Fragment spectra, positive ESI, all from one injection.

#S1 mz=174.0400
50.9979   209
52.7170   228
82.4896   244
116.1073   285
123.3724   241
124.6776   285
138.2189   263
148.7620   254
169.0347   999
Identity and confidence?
Ion formula probably C6H8NO5+. Some main peaks are unassigned, so the spectrum may be mixed. Eluted at 1.2 min.

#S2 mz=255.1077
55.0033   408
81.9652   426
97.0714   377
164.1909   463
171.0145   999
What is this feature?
Ion formula probably C9H19O8+. Some main peaks are unassigned, so the spectrum may be mixed. The spectrum may be mixed. Eluted at 1.3 min.

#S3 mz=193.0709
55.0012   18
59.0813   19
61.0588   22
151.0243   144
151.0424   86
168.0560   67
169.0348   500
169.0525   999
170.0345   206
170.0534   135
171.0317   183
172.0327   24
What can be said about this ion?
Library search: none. No confident formula. Neutral losses: C3H6 to 151.0243. Eluted at 1.6 min.

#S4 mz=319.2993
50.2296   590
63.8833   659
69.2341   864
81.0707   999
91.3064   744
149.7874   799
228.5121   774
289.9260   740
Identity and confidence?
Ion formula probably C22H39O+. Some main peaks are unassigned, so the spectrum may be mixed. Eluted at 1.8 min.

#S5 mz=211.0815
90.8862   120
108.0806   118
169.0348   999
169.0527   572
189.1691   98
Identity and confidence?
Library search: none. No confident formula. Neutral losses: C3H6 to 169.0348. Eluted at 2.2 min.

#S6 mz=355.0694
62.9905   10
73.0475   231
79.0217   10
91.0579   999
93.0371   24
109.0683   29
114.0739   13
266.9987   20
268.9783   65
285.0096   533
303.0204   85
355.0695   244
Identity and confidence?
Reads as siloxane background ion. Eluted at 2.3 min.

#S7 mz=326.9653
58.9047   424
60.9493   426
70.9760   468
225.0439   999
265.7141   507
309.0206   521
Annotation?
Reads as inorganic or metal-containing ion. Eluted at 2.3 min.

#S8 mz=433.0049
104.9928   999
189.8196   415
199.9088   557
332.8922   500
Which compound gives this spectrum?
Reads as inorganic or metal-containing ion. Eluted at 3.6 min.

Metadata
Species: Homo sapiens
Mass spectrometer: Thermo Scientific Q Exactive Orbitrap
Time: 1 month after transplantation
Material: cerebrospinal fluid
Method: lipidomics positive mode
Treatment: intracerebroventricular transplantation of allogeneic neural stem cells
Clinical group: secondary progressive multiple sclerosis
Sample: time group: FU1
Dataset: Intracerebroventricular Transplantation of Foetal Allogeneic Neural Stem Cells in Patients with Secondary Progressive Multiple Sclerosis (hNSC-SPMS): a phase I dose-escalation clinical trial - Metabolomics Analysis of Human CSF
